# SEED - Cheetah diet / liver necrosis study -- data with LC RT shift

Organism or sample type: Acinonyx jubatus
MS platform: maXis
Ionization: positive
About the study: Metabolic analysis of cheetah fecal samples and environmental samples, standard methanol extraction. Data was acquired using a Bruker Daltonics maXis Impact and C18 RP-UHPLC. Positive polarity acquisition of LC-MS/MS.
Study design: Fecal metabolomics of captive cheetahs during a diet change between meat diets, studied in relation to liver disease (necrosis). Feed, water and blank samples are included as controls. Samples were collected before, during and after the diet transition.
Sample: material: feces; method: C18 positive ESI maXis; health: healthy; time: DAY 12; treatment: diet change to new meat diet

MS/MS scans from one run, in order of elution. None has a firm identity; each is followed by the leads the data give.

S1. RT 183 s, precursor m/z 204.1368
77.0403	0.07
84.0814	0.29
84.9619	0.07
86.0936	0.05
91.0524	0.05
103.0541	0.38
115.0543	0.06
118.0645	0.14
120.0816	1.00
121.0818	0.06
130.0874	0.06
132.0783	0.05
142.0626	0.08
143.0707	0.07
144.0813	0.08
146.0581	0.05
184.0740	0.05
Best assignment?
Fragments with one fitting formula: 144.0813 C10H10N+, 115.0543 C9H7+, 103.0541 C8H7+, 84.0814 C5H10N+. Often a marker: 84.0814 (lysine or pipecolate immonium); isomers are possible.

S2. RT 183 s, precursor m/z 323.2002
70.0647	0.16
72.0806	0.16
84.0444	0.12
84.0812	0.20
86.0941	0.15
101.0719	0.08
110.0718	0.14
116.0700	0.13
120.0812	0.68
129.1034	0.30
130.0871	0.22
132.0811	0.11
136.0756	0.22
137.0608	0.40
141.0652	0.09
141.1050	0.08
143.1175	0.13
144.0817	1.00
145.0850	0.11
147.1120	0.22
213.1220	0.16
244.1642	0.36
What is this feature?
Fragments with one fitting formula: 132.0811 C9H10N+, 130.0871 C6H12NO2+, 120.0812 C8H10N+, 84.0812 C5H10N+, 84.0444 C4H6NO+, 72.0806 C4H10N+, 70.0647 C4H8N+. Often a marker: 120.0812 (phenylalanine immonium), 84.0812 (lysine or pipecolate immonium), 70.0647 (proline immonium); isomers are possible.

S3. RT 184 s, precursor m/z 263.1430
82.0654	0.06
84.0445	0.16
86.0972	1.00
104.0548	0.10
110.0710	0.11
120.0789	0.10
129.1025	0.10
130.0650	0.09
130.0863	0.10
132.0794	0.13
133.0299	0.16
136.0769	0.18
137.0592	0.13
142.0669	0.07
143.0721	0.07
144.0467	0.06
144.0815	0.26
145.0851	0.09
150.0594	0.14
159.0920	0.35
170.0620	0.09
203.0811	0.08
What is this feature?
Assigned ions: 159.0920 C10H11N2+, 150.0594 C5H12NO2S+, 144.0815 C10H10N+, 137.0592 C8H9O2+, 86.0972 C5H12N+, 84.0445 C4H6NO+. [M+H]+ of C11H22N2O3S; a weak lead is H-Ile-Met-OH, CCC(C)C(N)C(=O)NC(CCSC)C(=O)O or something close to it. Likely class: Carboxylic acids and derivatives.

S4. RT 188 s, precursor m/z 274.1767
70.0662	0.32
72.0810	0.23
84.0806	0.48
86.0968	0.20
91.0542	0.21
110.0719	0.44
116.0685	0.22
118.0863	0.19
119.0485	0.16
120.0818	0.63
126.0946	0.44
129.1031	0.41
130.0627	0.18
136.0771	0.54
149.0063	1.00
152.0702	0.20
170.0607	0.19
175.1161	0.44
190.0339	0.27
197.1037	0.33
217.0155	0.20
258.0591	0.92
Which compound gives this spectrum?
Fragments with one fitting formula: 118.0863 C5H12NO2+, 91.0542 C7H7+, 86.0968 C5H12N+, 84.0806 C5H10N+, 72.0810 C4H10N+. Often a marker: 91.0542 (benzyl or tropylium), 86.0968 (leucine or isoleucine immonium), 84.0806 (lysine or pipecolate immonium); isomers are possible.

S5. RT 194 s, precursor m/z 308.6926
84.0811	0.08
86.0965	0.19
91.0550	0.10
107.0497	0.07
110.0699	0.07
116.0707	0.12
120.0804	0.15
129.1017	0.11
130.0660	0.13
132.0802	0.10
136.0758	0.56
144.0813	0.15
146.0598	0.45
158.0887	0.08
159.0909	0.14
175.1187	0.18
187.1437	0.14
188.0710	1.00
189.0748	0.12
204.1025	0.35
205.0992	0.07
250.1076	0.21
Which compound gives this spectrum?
Fragments with one fitting formula: 107.0497 C7H7O+, 91.0550 C7H7+, 86.0965 C5H12N+, 84.0811 C5H10N+. Often a marker: 86.0965 (leucine or isoleucine immonium); isomers are possible.

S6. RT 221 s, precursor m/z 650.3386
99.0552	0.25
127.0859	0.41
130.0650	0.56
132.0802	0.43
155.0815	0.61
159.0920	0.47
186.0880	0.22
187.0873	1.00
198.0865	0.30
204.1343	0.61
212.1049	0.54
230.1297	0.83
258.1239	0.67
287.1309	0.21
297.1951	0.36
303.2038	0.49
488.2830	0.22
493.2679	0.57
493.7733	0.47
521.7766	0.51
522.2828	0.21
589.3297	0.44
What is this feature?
Fragments with one fitting formula: 159.0920 C10H11N2+, 155.0815 C7H11N2O2+, 130.0650 C9H8N+, 99.0552 C4H7N2O+. Often a marker: 159.0920 (tryptophan immonium), 130.0650 (indole methylene); isomers are possible.

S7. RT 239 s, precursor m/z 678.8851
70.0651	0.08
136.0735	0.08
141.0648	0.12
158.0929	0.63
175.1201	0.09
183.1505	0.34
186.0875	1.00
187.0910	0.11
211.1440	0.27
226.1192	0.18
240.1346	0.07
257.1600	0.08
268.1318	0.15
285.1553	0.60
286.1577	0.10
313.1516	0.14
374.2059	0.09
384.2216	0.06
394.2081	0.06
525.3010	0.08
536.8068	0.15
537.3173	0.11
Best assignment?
Fragments with one fitting formula: 158.0929 C6H12N3O2+, 70.0651 C4H8N+.

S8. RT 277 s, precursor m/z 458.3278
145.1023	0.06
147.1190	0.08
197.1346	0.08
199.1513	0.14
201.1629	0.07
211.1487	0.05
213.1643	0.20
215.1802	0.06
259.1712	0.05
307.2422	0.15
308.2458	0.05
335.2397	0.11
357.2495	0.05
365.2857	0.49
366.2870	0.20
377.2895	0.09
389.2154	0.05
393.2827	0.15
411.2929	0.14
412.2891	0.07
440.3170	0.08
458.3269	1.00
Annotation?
Fragments: 440.3170 C28H42NO3+, 365.2857 C26H37O+, 307.2422 C23H31+, 213.1643 C16H21+. Tentative composition C28H44NO4+.

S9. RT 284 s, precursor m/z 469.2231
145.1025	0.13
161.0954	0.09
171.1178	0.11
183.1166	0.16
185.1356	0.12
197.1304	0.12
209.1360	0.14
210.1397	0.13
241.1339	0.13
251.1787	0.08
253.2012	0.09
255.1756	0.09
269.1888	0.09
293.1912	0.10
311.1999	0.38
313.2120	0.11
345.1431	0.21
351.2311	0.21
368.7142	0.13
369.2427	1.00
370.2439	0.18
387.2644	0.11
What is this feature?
Assigned ions: 369.2427 C24H33O3+, 351.2311 C24H31O2+, 311.1999 C21H27O2+. Tentative composition C27H33O7+.

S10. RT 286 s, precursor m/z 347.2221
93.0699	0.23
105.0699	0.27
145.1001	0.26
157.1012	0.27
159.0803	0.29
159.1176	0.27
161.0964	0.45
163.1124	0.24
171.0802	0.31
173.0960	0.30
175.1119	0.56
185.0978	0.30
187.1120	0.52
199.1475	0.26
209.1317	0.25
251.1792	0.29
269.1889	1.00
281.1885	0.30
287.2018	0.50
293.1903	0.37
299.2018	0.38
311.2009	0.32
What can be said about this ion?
Peaks explained: 287.2018 C19H27O2+, 187.1120 C13H15O+, 175.1119 C12H15O+. C21H31O4+; most likely C21H30O4 as [M+H]+. No structure assigned.
Chance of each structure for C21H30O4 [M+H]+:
  17alpha-hydroxy-5alpha-pregnan-3,11,20-trione, CC(=O)C1(O)CCC2C3CCC4CC(=O)CCC4(C)C3C(=O)CC21C, p=0.13
  CC(=O)C1(O)CCC2C3C(=O)C=C4CC(O)CCC4(C)C3CCC21C, p=0.04
  CC(=O)OC1CCC2(C)C3CCC4(C)C(=O)CCC4C3CC3OC32C1, p=0.03
  none of these, p=0.80

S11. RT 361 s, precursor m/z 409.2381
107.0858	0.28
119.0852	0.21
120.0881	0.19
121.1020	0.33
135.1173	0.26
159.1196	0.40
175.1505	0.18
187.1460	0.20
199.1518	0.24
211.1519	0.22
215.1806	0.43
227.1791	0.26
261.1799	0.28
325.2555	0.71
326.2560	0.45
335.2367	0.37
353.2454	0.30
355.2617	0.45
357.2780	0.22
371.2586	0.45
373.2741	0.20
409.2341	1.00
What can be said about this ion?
Precursor loses C2H2O3 to 335.2367. Fragments with one fitting formula: 135.1173 C10H15+, 119.0852 C9H11+, 107.0858 C8H11+.

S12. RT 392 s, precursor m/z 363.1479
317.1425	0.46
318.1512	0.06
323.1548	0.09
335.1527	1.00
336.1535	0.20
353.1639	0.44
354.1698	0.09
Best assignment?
Precursor loses CO to 335.1527, CH2O2 to 317.1425.

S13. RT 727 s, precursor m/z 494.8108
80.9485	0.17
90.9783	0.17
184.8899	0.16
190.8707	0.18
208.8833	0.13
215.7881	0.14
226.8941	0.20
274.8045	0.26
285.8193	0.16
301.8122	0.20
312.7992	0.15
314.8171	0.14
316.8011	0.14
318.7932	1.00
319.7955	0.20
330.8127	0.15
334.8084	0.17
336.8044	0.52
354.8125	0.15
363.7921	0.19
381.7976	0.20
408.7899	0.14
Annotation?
Likely inorganic or metal-containing ion.
